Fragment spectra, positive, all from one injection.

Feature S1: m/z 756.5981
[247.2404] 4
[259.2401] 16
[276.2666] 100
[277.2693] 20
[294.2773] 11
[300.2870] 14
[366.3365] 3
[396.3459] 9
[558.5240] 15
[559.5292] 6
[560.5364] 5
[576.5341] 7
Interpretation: Ion formula probably C43H82NO9+. A better scan would help confirm this. It comes off at 558 s.

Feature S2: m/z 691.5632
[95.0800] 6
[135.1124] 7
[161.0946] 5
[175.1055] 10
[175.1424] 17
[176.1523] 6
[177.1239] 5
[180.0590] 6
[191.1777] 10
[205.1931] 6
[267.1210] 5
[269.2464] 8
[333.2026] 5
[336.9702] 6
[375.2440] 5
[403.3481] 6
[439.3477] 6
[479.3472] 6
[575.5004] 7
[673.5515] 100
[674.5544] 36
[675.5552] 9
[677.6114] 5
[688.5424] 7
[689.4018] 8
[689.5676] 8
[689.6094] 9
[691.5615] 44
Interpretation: Ion formula probably C46H75O4+. It comes off at 614 s.
Assigned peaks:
269.2464 = C17H33O2+
575.5004 = C37H67O4+
673.5515 = C46H73O3+ (H2O lost)
691.5615 = C46H75O4+ precursor

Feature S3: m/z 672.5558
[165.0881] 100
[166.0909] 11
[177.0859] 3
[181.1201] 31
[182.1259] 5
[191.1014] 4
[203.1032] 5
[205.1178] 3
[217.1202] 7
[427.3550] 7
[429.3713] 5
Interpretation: Ion formula probably C42H74NO5+. A better scan would help confirm this. Much of the strong signal is not assigned to this ion. It comes off at 577 s.

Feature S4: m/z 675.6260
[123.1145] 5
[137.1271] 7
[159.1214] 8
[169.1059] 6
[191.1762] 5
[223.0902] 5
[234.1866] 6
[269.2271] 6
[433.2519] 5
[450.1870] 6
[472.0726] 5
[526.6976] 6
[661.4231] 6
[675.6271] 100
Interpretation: Ion formula probably C42H84NaO4+. This ion alone may not settle the call. It comes off at 610 s.

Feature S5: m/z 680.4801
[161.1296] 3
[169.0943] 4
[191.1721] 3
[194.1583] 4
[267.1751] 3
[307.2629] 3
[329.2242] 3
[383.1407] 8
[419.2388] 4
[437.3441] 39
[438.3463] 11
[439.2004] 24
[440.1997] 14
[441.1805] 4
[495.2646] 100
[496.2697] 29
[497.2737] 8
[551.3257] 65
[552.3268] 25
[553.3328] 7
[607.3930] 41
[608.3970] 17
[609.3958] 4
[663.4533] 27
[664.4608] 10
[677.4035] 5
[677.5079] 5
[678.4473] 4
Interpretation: Tentatively Tris(2,4-di-tert-butylphenyl)phosphate, CC(C)(C)c1ccc(OP(=O)(Oc2ccc(C(C)(C)C)cc2C(C)(C)C)Oc2ccc(C(C)(C)C)cc2C(C)(C)C)c(C(C)(C)C)c1 (C42H63O4P, [M+NH4]+). It comes off at 620 s.
Structure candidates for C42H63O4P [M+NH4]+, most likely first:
Tris(2,4-di-tert-butylphenyl)phosphate, CC(C)(C)c1ccc(OP(=O)(Oc2ccc(C(C)(C)C)cc2C(C)(C)C)Oc2ccc(C(C)(C)C)cc2C(C)(C)C)c(C(C)(C)C)c1: 0.64
tris(3,5-ditert-butylphenyl) phosphate, CC(C)(C)c1cc(OP(=O)(Oc2cc(C(C)(C)C)cc(C(C)(C)C)c2)Oc2cc(C(C)(C)C)cc(C(C)(C)C)c2)cc(C(C)(C)C)c1: 0.09
tris(2,5-ditert-butylphenyl) phosphate, CC(C)(C)c1ccc(C(C)(C)C)c(OP(=O)(Oc2cc(C(C)(C)C)ccc2C(C)(C)C)Oc2cc(C(C)(C)C)ccc2C(C)(C)C)c1: 0.04
not listed: 0.23
Assigned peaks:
383.1407 = C22H24O4P+
440.1997 = C25H31NO4P+
495.2646 = C30H40O4P+
551.3257 = C34H48O4P+
607.3930 = C38H56O4P+ (C4H11N lost)
663.4533 = C42H64O4P+ (NH3 lost)

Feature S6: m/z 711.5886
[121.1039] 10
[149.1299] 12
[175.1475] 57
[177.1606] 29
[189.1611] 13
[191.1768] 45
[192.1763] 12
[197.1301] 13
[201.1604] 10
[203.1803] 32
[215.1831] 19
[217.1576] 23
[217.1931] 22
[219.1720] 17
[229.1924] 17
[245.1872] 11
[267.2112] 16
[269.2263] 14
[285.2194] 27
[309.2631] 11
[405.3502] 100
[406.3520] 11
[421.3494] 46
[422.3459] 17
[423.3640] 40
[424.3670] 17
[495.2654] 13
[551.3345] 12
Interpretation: The ion is C46H79O5+. A better scan would help confirm this. It comes off at 614 s.

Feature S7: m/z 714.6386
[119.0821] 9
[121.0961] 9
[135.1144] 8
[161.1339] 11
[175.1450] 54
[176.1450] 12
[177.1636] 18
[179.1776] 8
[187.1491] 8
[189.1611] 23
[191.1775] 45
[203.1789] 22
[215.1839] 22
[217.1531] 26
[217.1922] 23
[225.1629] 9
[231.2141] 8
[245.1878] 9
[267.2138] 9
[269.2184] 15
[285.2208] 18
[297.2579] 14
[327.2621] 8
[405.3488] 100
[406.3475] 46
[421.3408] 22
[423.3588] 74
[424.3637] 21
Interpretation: The ion is C46H84NO4+. A better scan would help confirm this. Much of the strong signal is not assigned to this ion. It comes off at 611 s.

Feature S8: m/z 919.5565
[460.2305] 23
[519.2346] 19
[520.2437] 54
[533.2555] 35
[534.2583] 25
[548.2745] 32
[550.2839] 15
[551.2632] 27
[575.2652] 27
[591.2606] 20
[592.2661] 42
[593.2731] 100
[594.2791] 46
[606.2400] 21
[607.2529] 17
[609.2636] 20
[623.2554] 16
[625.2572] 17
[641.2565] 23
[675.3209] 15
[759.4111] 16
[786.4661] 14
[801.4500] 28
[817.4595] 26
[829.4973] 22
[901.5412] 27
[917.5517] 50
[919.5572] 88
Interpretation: Ion C55H75N4O8+, likely [M+H]+ of C55H74N4O8; structure open. A better scan would help confirm this. It comes off at 570 s.
Assigned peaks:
519.2346 = C31H35O7+
520.2437 = C29H34N3O6+
534.2583 = C30H36N3O6+
548.2745 = C31H38N3O6+
591.2606 = C35H35N4O5+
607.2529 = C35H35N4O6+
625.2572 = C36H37N2O8+
675.3209 = C42H45NO7+•
759.4111 = C46H55N4O6+
829.4973 = C52H67N3O6+•

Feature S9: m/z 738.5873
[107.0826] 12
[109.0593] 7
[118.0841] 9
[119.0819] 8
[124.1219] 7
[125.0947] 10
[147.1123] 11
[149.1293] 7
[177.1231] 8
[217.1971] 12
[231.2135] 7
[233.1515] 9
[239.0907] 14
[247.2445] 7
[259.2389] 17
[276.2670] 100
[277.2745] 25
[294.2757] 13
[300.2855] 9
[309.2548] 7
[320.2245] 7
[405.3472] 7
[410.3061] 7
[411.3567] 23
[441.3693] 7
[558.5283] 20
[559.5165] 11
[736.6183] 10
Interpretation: Likely the lipid HexCer 37:3;O2 (C43H79NO8, [M+H]+). It comes off at 558 s.

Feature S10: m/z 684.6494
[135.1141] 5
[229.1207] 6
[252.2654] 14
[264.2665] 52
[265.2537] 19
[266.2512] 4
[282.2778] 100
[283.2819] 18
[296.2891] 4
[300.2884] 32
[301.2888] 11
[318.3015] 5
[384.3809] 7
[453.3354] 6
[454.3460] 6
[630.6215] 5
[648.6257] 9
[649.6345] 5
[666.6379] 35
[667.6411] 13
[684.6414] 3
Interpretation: Tentatively the lipid Cer 42:0;O4 (C42H85NO5, [M+H]+). A better scan would help confirm this. It comes off at 562 s.
Assigned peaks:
265.2537 = C18H33O+
282.2778 = C18H36NO+
300.2884 = C18H38NO2+
318.3015 = C18H40NO3+
648.6257 = C42H82NO3+ (2 H2O lost)
666.6379 = C42H84NO4+ (H2O lost)
684.6414 = C42H86NO5+ precursor

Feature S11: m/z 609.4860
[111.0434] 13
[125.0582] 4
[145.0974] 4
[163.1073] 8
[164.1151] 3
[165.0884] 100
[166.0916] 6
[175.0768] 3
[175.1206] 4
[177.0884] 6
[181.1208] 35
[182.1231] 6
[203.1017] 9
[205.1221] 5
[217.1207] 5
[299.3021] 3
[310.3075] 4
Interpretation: Ion formula probably C40H65O4+. A better scan would help confirm this. Much of the strong signal is not assigned to this ion. It comes off at 576 s.

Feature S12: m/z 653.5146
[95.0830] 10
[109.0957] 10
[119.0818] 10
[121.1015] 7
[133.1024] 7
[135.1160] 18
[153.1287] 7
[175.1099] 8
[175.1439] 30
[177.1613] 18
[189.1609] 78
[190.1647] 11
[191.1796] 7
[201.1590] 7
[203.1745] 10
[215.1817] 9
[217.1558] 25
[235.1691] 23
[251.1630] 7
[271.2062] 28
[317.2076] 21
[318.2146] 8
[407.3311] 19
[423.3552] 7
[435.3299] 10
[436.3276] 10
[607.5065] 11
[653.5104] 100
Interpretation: Ion formula probably C42H69O5+. A better scan would help confirm this. Much of the strong signal is not assigned to this ion. It comes off at 560 s.

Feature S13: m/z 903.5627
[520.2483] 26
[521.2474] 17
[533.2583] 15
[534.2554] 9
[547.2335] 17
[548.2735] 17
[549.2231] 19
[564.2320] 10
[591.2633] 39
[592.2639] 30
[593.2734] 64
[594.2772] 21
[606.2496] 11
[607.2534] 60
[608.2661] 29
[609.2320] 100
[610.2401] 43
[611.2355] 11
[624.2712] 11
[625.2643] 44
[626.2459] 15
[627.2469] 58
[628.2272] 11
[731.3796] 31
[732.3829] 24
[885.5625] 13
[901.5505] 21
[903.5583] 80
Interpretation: Ion formula probably C55H75N4O7+. It comes off at 609 s.
Structure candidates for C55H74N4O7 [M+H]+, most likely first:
CCC1=C(C)C2=NC1=CC1=C(C)C3=C(O)C(O)(C(=O)OC)C(=C4NC(=CC5=NC(=C2)C(C(C)=O)=C5C)C(C)C4CCC(=O)OCC=C(C)CCCC(C)CCCC(C)CCCC(C)C)C3=N1: 0.10
C=Cc1c(C)c2cc3nc(c4c5nc(cc6[nH]c(cc1[nH]2)c(C)c6CC)C(C)=C5C(=O)OC4(O)C(=O)OC)C(CCC(=O)OCC=C(C)CCCC(C)CCCC(C)CCCC(C)C)C3C: 0.05
not listed: 0.85
Assigned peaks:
520.2483 = C34H34NO4+
533.2583 = C35H35NO4+•
547.2335 = C33H31N4O4+
548.2735 = C31H38N3O6+
549.2231 = C33H31N3O5+•
591.2633 = C37H37NO6+•
593.2734 = C35H37N4O5+
606.2496 = C37H36NO7+
607.2534 = C35H35N4O6+
608.2661 = C37H38NO7+
609.2320 = C34H33N4O7+
610.2401 = C34H34N4O7+•
624.2712 = C36H38N3O7+
625.2643 = C35H37N4O7+
731.3796 = C44H51N4O6+
903.5583 = C55H75N4O7+ precursor

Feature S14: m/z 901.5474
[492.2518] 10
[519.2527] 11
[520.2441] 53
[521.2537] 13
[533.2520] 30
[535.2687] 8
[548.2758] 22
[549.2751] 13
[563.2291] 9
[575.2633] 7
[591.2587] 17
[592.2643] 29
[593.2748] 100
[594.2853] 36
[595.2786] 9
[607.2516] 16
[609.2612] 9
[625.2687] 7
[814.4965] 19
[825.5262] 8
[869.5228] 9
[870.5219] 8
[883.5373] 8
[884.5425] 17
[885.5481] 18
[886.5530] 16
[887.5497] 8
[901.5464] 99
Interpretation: Ion formula probably C55H73N4O7+. A better scan would help confirm this. It comes off at 584 s.
Assigned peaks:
492.2518 = C33H34NO3+
519.2527 = C35H35O4+
520.2441 = C29H34N3O6+
548.2758 = C31H38N3O6+
549.2751 = C35H37N2O4+
563.2291 = C33H31N4O5+
575.2633 = C35H35N4O4+
591.2587 = C35H35N4O5+
593.2748 = C35H37N4O5+
594.2853 = C37H40NO6+
607.2516 = C35H35N4O6+
609.2612 = C36H37N2O7+
869.5228 = C54H69N4O6+ (CH4O lost)
883.5373 = C55H71N4O6+ (H2O lost)
884.5425 = C55H72N4O6+•
901.5464 = C55H73N4O7+ precursor

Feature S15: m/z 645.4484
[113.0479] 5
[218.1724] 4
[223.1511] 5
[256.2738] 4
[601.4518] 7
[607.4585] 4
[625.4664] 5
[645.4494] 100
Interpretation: Ion formula probably C40H62NaO5+. This ion alone may not settle the call. It comes off at 606 s.

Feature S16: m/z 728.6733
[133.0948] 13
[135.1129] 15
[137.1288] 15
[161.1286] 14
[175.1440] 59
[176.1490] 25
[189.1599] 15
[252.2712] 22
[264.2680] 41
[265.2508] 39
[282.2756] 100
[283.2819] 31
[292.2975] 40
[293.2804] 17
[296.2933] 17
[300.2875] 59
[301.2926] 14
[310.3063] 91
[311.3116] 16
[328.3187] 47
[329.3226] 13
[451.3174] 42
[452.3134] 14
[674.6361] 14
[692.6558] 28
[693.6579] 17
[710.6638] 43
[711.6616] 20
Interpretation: Ion formula probably C44H90NO6+. Much of the strong signal is not assigned to this ion. It comes off at 581 s.

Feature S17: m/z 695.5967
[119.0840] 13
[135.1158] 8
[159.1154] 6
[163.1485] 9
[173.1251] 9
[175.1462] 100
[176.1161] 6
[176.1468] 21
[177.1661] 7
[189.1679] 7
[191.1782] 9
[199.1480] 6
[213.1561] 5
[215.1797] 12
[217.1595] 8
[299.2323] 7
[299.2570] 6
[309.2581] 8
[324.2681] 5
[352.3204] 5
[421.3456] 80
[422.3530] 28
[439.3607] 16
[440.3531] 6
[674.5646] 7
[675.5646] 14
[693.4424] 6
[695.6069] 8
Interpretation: The ion is C46H79O4+. It comes off at 616 s.

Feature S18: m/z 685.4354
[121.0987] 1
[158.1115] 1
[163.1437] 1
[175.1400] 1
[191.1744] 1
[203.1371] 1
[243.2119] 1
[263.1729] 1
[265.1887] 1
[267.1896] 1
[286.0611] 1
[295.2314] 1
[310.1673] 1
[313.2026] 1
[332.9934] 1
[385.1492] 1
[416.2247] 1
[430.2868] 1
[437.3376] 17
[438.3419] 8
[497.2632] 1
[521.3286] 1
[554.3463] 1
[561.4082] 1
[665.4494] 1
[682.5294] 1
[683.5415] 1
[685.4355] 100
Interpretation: Ion formula probably C42H63NaO4P+. This ion alone may not settle the call. It comes off at 620 s.

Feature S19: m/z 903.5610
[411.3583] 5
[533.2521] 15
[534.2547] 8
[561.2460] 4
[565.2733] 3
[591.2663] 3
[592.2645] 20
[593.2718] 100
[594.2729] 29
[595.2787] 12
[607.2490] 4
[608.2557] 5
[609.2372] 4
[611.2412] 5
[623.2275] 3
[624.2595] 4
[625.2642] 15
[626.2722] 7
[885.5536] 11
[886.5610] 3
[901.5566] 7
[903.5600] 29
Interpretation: Ion formula probably C55H75N4O7+. It comes off at 560 s.

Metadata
Organism: Atta texana
Acquired on: maXis
Method: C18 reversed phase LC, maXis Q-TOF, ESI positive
Extract: dichloromethane-methanol (2:1)
Material: fungus garden
Setting: fungus garden layer C
Data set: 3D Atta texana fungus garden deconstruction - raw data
Keywords: Atta texana, Fungus-growing Atta texana
